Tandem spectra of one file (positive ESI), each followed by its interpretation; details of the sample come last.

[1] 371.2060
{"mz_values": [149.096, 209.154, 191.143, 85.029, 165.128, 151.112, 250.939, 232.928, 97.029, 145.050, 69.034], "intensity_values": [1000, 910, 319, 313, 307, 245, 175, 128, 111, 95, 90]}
Likely formula C19H30O7 ([M+H]+, ion C19H31O7+).
Peak assignments: 209.154 = C13H21O2+; 191.143 = C13H19O+; 165.128 = C11H17O+; 151.112 = C10H15O+; 149.096 = C10H13O+; 145.050 = C6H9O4+; 97.029 = C5H5O2+; 85.029 = C4H5O2+; 69.034 = C4H5O+

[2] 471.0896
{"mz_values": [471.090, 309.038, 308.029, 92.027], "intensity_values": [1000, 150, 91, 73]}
Likely formula C21H20O11 ([M+Na]+, ion C21H20NaO11+).
Peak assignments: 471.090 = C21H20NaO11+ precursor; 309.038 = C15H10NaO6+; 308.029 = C15H9NaO6+•
Possible structures for C21H20O11 [M+Na]+ (probability): Cyanidin 3-Galactoside, [O-]c1cc(-c2[o+]c3cc(O)cc(O)c3cc2OC2OC(CO)C(O)C(O)C2O)ccc1O, p=41%; kaempferol-7-O-hexoside, O=c1c(O)c(-c2ccc(O)cc2)oc2cc(OC3OC(CO)C(O)C(O)C3O)cc(O)c12, p=12%; O=c1c(O)c(-c2ccccc2)oc2cc(OC3OC(CO)C(O)C(O)C3O)c(O)c(O)c12, p=8%; O=c1cc(-c2ccc(O)c(O)c2)c2c(OC3OC(CO)C(O)C(O)C3O)cc(O)cc2o1, p=5%; something else, p=34%

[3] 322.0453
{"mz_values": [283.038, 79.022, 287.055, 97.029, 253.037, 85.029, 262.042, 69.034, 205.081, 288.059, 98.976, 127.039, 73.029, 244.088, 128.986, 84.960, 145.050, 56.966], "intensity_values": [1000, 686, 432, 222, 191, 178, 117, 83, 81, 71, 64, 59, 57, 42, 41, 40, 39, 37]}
Fragments with one fitting formula: 127.039 C6H7O3+, 97.029 C5H5O2+.

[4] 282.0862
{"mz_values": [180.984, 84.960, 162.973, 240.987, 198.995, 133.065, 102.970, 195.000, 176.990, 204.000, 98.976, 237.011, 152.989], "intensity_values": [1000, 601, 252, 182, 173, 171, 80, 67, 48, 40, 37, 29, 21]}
Ion formula probably C11H18NNaO4P+. This scan alone may not settle the call. Much of the strong signal is not assigned to this ion.

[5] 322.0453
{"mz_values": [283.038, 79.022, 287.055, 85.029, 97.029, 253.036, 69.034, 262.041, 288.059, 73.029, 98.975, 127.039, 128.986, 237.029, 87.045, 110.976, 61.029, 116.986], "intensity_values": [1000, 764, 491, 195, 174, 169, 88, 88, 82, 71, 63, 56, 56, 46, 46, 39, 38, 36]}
Fragments with one fitting formula: 127.039 C6H7O3+, 97.029 C5H5O2+, 85.029 C4H5O2+.

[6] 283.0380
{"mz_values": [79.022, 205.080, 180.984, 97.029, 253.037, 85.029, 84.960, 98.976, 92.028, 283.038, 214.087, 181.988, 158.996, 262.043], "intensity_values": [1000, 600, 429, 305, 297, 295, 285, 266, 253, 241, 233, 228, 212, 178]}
Fragments with one fitting formula: 97.029 C5H5O2+, 85.029 C4H5O2+.

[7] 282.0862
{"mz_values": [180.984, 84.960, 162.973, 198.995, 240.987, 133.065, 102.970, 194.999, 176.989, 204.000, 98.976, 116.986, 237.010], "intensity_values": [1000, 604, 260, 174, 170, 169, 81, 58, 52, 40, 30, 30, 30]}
Ion formula probably C11H18NNaO4P+. This scan alone may not settle the call. Much of the strong signal is not assigned to this ion.

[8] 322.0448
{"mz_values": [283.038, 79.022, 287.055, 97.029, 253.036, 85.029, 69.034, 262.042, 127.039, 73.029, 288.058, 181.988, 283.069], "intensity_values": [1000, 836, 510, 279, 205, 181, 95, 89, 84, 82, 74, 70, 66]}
Fragments with one fitting formula: 127.039 C6H7O3+, 97.029 C5H5O2+, 85.029 C4H5O2+, 73.029 C3H5O2+.

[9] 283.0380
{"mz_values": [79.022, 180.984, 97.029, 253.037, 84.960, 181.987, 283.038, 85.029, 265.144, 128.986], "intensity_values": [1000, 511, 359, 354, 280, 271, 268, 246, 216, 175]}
Fragments with one fitting formula: 97.029 C5H5O2+, 85.029 C4H5O2+.

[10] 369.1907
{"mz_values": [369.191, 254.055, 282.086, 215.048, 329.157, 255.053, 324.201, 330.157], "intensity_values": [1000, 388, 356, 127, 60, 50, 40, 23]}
The ion is C19H29O7+. This scan alone may not settle the call.

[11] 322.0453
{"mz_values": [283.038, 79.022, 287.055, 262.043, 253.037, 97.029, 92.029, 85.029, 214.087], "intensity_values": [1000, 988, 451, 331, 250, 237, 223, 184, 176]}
Fragments with one fitting formula: 97.029 C5H5O2+, 85.029 C4H5O2+.

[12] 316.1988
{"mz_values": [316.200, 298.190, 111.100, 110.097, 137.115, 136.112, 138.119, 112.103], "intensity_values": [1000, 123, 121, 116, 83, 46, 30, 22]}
Fragments with one fitting formula: 136.112 C9H14N+, 110.097 C7H12N+.

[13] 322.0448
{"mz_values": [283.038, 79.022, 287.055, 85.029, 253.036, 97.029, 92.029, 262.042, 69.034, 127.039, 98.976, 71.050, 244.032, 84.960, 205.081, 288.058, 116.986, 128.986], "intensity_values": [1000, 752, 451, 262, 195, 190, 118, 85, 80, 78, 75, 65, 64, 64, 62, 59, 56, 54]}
Fragments with one fitting formula: 127.039 C6H7O3+, 97.029 C5H5O2+, 85.029 C4H5O2+.

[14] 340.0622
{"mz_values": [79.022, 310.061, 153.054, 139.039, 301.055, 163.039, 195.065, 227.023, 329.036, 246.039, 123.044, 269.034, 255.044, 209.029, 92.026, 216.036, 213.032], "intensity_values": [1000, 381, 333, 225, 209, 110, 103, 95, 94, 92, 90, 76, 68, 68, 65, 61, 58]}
Fragments with one fitting formula: 153.054 C8H9O3+, 139.039 C7H7O3+, 123.044 C7H7O2+.

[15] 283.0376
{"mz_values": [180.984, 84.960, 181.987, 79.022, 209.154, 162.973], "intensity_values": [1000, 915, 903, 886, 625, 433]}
Reads as inorganic or metal-containing ion.
